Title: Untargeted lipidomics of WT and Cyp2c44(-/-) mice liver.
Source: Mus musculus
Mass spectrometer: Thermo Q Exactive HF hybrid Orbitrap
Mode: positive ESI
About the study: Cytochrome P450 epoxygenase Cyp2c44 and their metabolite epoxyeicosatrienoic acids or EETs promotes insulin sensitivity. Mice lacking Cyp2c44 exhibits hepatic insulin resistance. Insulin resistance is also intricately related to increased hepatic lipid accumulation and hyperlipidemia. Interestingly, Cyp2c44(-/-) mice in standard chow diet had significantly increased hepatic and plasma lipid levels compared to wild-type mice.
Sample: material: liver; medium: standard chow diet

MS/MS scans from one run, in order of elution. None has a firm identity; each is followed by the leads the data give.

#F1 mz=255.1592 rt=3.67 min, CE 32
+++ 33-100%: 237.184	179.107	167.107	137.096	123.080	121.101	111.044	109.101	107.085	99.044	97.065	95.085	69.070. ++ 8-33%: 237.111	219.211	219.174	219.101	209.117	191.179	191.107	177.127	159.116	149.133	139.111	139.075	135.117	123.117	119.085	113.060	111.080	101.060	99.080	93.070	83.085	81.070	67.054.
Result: C14H23O4+; most likely C14H22O4 as [M+H]+. No structure assigned. Estimated probability 0.76. The spectrum may be mixed.
Assigned peaks: 209.117 C12H17O3+ (loss of C2H6O); 191.107 C12H15O2+ (loss of C2H8O2); 179.107 C11H15O2+ (loss of C3H8O2); 177.127 C12H17O+ (loss of C2H6O3); 167.107 C10H15O2+ (loss of C4H8O2); 159.116 C12H15+ (loss of C2H8O4); 149.133 C11H17+; 139.111 C9H15O+; 139.075 C8H11O2+; 137.096 C9H13O+; 135.117 C10H15+; 119.085 C9H11+; 113.060 C6H9O2+; 111.080 C7H11O+; 111.044 C6H7O2+; 109.101 C8H13+; 107.085 C8H11+; 101.060 C5H9O2+; 99.080 C6H11O+; 99.044 C5H7O2+; 97.065 C6H9O+; 95.085 C7H11+; 93.070 C7H9+; 83.085 C6H11+; 81.070 C6H9+; 69.070 C5H9+; 67.054 C5H7+

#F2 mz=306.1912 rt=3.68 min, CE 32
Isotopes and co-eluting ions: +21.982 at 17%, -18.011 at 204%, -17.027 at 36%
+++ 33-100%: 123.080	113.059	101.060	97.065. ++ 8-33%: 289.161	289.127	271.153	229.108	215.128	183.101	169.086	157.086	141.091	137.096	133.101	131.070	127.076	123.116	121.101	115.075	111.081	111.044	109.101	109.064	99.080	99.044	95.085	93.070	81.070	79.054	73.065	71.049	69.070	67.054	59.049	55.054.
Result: C14H28NO6+; most likely C14H24O6 as [M+NH4]+. No structure assigned. Estimated probability 0.78.
Assigned peaks: 271.153 C14H23O5+ (loss of H2O + NH3); 229.108 C11H17O5+ (loss of C3H11NO); 215.128 C11H19O4+ (loss of C3H9NO2); 157.086 C8H13O3+; 141.091 C8H13O2+; 137.096 C9H13O+; 133.101 C10H13+; 131.070 C6H11O3+; 127.076 C7H11O2+; 115.075 C6H11O2+; 113.059 C6H9O2+; 111.081 C7H11O+; 111.044 C6H7O2+; 109.101 C8H13+; 109.064 C7H9O+; 101.060 C5H9O2+; 99.080 C6H11O+; 99.044 C5H7O2+; 97.065 C6H9O+; 95.085 C7H11+; 93.070 C7H9+; 81.070 C6H9+; 79.054 C6H7+; 73.065 C4H9O+; 71.049 C4H7O+; 69.070 C5H9+; 67.054 C5H7+; 59.049 C3H7O+; 55.054 C4H7+

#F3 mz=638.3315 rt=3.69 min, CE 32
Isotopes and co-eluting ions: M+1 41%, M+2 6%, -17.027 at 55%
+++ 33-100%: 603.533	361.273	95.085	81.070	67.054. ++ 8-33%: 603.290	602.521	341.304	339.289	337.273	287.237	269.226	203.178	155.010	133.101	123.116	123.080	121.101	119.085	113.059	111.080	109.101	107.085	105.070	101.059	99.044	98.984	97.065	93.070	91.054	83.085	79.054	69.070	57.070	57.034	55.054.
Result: Likely the lipid LPI 20:4 (C29H49O12P, [M+NH4]+). Estimated probability 0.86.
Assigned peaks: 603.290 C29H48O11P+ (loss of H2O + NH3); 361.273 C23H37O3+; 341.304 C21H41O3+; 339.289 C21H39O3+; 337.273 C21H37O3+; 287.237 C20H31O+; 269.226 C20H29+; 203.178 C15H23+; 155.010 C3H8O5P+; 133.101 C10H13+; 119.085 C9H11+; 113.059 C6H9O2+; 111.080 C7H11O+; 109.101 C8H13+; 107.085 C8H11+; 105.070 C8H9+; 101.059 C5H9O2+; 99.044 C5H7O2+; 98.984 H4O4P+; 97.065 C6H9O+; 95.085 C7H11+; 93.070 C7H9+; 91.054 C7H7+; 83.085 C6H11+; 81.070 C6H9+; 79.054 C6H7+; 69.070 C5H9+; 67.054 C5H7+; 57.070 C4H9+; 57.034 C3H5O+; 55.054 C4H7+
